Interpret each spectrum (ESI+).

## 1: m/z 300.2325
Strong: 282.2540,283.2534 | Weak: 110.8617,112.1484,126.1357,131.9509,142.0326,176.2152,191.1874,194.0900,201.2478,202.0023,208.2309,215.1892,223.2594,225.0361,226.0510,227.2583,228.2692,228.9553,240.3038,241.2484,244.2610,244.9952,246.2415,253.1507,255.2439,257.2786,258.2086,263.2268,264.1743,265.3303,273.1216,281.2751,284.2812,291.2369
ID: The ion is C18H31NNaO+. This ion alone may not settle the call. Much of the strong signal is not assigned to this ion. Observed at 24.3 min.

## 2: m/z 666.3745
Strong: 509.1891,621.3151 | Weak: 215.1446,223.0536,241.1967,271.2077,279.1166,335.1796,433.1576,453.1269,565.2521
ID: Mass differences fit C2H7N to 621.3151. Candidate ion formulas, none certain: C35H58NO7P2+ 0.49. Observed at 25.2 min.

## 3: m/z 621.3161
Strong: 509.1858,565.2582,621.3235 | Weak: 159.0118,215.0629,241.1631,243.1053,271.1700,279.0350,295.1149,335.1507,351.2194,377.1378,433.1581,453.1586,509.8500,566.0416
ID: The ion is C33H51O7P2+. A better scan would help confirm this. Observed at 24.4 min.

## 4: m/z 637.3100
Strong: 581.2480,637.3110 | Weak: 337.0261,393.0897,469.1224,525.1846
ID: Mass differences fit C4H8 to 581.2480. Candidate ion formulas, none certain: C29H49O15+ 0.15. Observed at 24.8 min.

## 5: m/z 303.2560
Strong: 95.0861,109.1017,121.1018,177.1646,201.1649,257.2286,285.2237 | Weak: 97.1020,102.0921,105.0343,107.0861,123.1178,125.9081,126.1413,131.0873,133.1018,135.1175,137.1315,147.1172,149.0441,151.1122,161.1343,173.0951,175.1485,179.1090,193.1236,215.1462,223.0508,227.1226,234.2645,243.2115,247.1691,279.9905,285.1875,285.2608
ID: Ion formula probably C17H35O4+. This ion alone may not settle the call. Observed at 24.1 min.

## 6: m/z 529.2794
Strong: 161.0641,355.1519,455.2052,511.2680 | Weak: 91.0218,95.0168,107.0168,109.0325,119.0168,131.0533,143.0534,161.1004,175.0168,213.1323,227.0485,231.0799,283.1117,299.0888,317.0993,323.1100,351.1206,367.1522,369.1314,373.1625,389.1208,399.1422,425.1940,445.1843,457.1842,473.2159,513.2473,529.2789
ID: Mass differences fit H2O to 511.2680, C4H8 to 473.2159. Candidate ion formulas, none certain: C27H46O6PS+ 0.23. Observed at 24.5 min.

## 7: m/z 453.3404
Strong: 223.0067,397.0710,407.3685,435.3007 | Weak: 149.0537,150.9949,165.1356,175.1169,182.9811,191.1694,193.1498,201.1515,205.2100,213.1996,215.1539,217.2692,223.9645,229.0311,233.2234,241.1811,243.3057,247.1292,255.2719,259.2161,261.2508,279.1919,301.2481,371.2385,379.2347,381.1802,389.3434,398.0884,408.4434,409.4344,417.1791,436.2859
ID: Ion formula probably C30H45O3+. Much of the strong signal is not assigned to this ion. Observed at 24.8 min.

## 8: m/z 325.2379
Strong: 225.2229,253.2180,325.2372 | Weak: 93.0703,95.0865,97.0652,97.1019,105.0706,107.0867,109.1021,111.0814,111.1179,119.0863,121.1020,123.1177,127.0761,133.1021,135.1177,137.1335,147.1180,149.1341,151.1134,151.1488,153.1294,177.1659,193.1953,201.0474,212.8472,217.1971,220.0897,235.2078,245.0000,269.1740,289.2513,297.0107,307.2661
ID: Small ions: 123.1177 C9H15+, 109.1021 C8H13+, 97.1019 C7H13+, 95.0865 C7H11+. Candidate ion formulas, none certain: C17H34NaO4+ 0.08. Observed at 24.2 min.

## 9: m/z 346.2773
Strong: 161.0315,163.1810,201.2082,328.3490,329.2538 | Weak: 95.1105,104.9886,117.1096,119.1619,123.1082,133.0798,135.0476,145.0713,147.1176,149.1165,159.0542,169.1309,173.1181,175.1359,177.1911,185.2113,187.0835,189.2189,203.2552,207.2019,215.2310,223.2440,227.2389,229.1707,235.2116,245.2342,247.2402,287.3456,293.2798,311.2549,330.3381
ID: Ion formula probably C22H36NO2+. Much of the strong signal is not assigned to this ion. Observed at 25.1 min.

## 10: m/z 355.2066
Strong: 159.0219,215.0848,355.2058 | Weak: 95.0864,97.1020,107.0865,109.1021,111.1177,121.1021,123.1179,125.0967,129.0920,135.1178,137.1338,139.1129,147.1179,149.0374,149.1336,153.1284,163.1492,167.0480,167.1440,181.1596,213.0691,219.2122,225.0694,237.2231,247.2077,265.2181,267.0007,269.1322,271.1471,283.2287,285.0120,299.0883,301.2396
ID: Small ions: 147.1179 C11H15+, 135.1178 C10H15+, 109.1021 C8H13+, 95.0864 C7H11+. Observed at 24.8 min.

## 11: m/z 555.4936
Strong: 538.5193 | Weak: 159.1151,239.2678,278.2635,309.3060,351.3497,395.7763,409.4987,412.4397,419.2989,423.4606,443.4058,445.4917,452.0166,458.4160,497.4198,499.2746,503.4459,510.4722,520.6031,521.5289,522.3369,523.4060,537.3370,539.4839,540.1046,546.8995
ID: Ion formula probably C36H63N2O2+. A better scan would help confirm this. Much of the strong signal is not assigned to this ion. Observed at 24.7 min.

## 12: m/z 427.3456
Strong: 219.2124 [C16H27+],237.2233 [C16H29O+],265.2183 [C17H29O2+],283.2288 [C17H31O3+],301.2395 [C17H33O4+],355.2869 [C21H39O4+],371.1223 | Weak: 95.0863 [C7H11+],97.0656,97.1020 [C7H13+],107.0863 [C8H11+],109.1021 [C8H13+],111.0813 [C7H11O+],111.1176 [C8H15+],115.0763 [C6H11O2+],121.1021 [C9H13+],123.1178 [C9H15+],125.0970 [C8H13O+],129.0920 [C7H13O2+],135.1178 [C10H15+],137.1335 [C10H17+],139.1128 [C9H15O+],143.1075 [C8H15O2+],147.1178 [C11H15+],149.1336 [C11H17+],153.1286 [C10H17O+],157.1234 [C9H17O2+],163.1494 [C12H19+],165.1287 [C11H17O+],167.1444 [C11H19O+],181.1600 [C12H21O+],247.2076,255.2339,277.0801,319.2656,337.2762 [C21H37O3+]
ID: Likely formula C25H46O5 ([M+H]+, ion C25H47O5+). Observed at 24.4 min.

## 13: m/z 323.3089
Strong: 95.0863 [C7H11+],97.1019 [C7H13+],107.0864 [C8H11+],109.1020 [C8H13+],111.1175 [C8H15+],121.1021 [C9H13+],123.1178 [C9H15+],135.1175 [C10H15+],137.1335 [C10H17+],149.1334 [C11H17+],151.1496 [C11H19+],163.1494 [C12H19+],177.1655 [C13H21+],270.9962 | Weak: 93.0707 [C7H9+],111.0808 [C7H11O+],119.0862 [C9H11+],123.0808 [C8H11O+],133.1024 [C10H13+],137.0984,139.1128 [C9H15O+],147.1178 [C11H15+],151.1152,161.1320,165.1645 [C12H21+],175.1493 [C13H19+],184.8976,189.1650,191.1804 [C14H23+],217.1975,245.2297,262.2532,263.2374,305.2488,305.2834
ID: Ion formula probably C20H39N2O+. This ion alone may not settle the call. Observed at 25.2 min.

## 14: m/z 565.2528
Strong: 159.0815 [C11H11O+],215.1443 [C15H19O+],223.0533 [C11H12O3P+],271.2073 [C19H27O+],279.1163 [C15H20O3P+],282.2808,310.3131,377.0937 [C15H23O7P2+],453.1264 [C21H27O7P2+],509.1892 [C25H35O7P2+],565.2498 [precursor] | Weak: 120.9830,121.1019 [C9H13+],122.0187,142.9171,144.1733,147.1177 [C11H15+],175.0163 [C6H8O4P+],179.0480 [C6H12O4P+],193.0424,193.8542,197.1339 [C15H17+],213.1658 [C16H21+],239.0474,241.0634 [C11H14O4P+],243.1762 [C17H23O+],281.2990,297.1278 [C15H22O4P+],309.3247,314.1792,319.8711,321.0295,327.3389,335.1799 [C19H28O3P+],397.0640 [C17H19O7P2+],421.7512
ID: Ion formula probably C29H43O7P2+. Observed at 25.1 min.

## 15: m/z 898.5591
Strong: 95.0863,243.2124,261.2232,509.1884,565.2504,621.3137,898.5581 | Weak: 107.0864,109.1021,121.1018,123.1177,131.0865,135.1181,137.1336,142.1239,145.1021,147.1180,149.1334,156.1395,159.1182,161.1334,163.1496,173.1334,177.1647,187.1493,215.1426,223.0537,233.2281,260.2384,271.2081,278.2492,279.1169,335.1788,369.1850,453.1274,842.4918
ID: Small ions: 173.1334 C13H17+, 163.1496 C12H19+, 161.1334 C12H17+, 159.1182 C12H15+, 156.1395 C9H18NO+, 149.1334 C11H17+, 147.1180 C11H15+, 145.1021 C11H13+, 142.1239 C8H16NO+, 137.1336 C10H17+, 135.1181 C10H15+, 131.0865 C10H11+, 123.1177 C9H15+, 121.1018 C9H13+, 109.1021 C8H13+, 107.0864 C8H11+, 95.0863 C7H11+. Observed at 24.6 min.

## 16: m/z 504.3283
Strong: 375.1747 [C21H28O4P+],431.2379 [C25H36O4P+],487.2998 [C29H44O4P+] | Weak: 125.0012,163.0171 [C5H8O4P+],173.1311,181.0280,243.2106,244.8117,259.1996,319.1130 [C17H20O4P+],329.9380,336.3437,366.7617,445.2746
ID: Ion formula probably C29H47NO4P+. Observed at 24.7 min.
Structure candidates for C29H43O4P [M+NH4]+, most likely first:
CC(C)(C)c1cc2c(c(C(C)(C)C)c1)OP(=O)(O)Oc1c(cc(C(C)(C)C)cc1C(C)(C)C)C2 (0.47)
something else (0.53)

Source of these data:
Source: Mus musculus
MS platform: LTQ Orbitrap Velos
Preparation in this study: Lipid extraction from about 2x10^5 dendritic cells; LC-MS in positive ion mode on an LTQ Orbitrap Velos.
Treatment: mock inoculum
Method: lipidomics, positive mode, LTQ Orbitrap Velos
Time: 12 h
Material: dendritic cells
Project: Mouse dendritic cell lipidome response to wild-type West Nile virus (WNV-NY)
